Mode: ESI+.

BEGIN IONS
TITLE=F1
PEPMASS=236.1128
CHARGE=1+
55.935 115
84.960 88
90.977 94
159.065 999 C7H11O4+
213.922 532
END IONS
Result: [M+NH4]+ of C9H14O6; a weak lead is triacetin, CC(=O)OCC(COC(C)=O)OC(C)=O or something close to it. RT = 521 s.
Candidates for C9H14O6 [M+NH4]+, with the chance of each: triacetin, CC(=O)OCC(COC(C)=O)OC(C)=O, p=0.48 | none of these, p=0.52

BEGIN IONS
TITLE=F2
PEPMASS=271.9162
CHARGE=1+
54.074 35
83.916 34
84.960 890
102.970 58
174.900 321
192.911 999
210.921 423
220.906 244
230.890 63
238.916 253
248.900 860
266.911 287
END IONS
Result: Likely inorganic or metal-containing ion. RT = 548 s

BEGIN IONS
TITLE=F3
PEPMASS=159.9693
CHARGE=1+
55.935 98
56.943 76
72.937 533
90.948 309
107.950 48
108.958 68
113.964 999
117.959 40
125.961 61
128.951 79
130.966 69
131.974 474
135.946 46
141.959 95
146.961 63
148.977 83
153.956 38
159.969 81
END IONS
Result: Likely inorganic or metal-containing ion. RT = 540 s

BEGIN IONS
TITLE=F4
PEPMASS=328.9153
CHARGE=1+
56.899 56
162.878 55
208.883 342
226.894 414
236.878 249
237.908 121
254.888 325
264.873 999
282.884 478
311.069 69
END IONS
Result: Likely inorganic or metal-containing ion. RT = 524 s

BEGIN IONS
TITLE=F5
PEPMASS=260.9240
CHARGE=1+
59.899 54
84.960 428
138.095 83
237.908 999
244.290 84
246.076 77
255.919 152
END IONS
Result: Likely inorganic or metal-containing ion. RT = 552 s

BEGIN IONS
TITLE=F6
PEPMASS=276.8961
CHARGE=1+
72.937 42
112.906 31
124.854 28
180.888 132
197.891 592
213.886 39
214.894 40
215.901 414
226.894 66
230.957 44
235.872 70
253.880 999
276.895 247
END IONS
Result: Likely inorganic or metal-containing ion. RT = 498 s

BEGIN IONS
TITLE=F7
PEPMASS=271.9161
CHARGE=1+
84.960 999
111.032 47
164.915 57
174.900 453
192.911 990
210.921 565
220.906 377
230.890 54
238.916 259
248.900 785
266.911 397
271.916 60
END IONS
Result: Likely inorganic or metal-containing ion. RT = 517 s

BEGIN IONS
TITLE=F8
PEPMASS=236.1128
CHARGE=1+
55.935 82
83.967 66
84.960 99
87.038 66
122.961 71
159.065 999 C7H11O4+
183.913 107
201.922 75
213.923 399
END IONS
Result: Likely triacetin, CC(=O)OCC(COC(C)=O)OC(C)=O or a close isomer (C9H14O6, [M+NH4]+). Class: Glycerolipids. RT = 551 s.
Candidates for C9H14O6 [M+NH4]+, with the chance of each: triacetin, CC(=O)OCC(COC(C)=O)OC(C)=O, p=0.38 | 1,1-diacetyloxypropan-2-yl acetate, CC(=O)OC(C)C(OC(C)=O)OC(C)=O, p=0.08 | none of these, p=0.54

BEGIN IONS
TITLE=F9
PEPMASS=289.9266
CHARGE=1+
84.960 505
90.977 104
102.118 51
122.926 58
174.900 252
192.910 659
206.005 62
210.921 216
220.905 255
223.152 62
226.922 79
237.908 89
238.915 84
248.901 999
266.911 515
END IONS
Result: Likely inorganic or metal-containing ion. RT = 531 s

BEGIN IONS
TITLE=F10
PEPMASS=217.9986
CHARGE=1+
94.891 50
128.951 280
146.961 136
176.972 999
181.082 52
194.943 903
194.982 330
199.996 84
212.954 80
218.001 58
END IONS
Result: Likely inorganic or metal-containing ion. RT = 558 s

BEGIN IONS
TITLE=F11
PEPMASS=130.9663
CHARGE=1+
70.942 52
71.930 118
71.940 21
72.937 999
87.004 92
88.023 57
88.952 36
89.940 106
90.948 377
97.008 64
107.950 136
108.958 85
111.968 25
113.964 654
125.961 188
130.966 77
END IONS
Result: Likely inorganic or metal-containing ion. RT = 514 s

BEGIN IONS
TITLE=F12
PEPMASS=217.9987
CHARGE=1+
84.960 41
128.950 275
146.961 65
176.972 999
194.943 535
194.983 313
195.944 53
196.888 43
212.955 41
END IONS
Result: Likely inorganic or metal-containing ion. RT = 526 s

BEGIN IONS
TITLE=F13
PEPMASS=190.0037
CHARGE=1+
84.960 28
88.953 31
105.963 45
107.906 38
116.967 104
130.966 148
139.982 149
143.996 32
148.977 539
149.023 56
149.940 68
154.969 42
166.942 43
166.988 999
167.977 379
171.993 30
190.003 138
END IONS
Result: Likely inorganic or metal-containing ion. RT = 525 s

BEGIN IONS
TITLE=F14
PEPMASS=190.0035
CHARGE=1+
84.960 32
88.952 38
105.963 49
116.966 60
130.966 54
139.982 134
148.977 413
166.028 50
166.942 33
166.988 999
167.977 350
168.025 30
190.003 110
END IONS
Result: Likely inorganic or metal-containing ion. RT = 555 s

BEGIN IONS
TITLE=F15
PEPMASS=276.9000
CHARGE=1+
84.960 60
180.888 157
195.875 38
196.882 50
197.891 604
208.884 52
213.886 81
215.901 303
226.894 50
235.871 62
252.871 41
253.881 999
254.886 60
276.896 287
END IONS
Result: Likely inorganic or metal-containing ion. RT = 558 s

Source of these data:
Acquired on: Q Exactive
This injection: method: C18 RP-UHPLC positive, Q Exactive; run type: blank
Study: cheese cultures - Jan 2018
